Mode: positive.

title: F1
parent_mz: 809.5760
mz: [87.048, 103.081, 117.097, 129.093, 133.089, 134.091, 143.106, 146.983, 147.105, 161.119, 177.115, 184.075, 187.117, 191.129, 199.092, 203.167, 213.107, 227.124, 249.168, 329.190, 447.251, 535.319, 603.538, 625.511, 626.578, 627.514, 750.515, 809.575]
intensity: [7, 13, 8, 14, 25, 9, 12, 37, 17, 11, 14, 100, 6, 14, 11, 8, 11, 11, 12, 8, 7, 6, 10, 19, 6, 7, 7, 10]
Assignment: Best ion formula, uncertain: C45H82N2O8P+. Observed at 580 s.
Annotated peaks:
143.106: C8H15O2+
191.129: C9H19O4+
249.168: C12H25O5+
809.575: C45H82N2O8P+ precursor

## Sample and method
Species: Mus musculus
Mass spectrometer: maXis 4G
Sample metadata: treatment: vehicle; material: feces; time: time point 1; extract: methanol-water (7:3)
Dataset: Bile acids gavage experiment
Tags: bile acids, mice
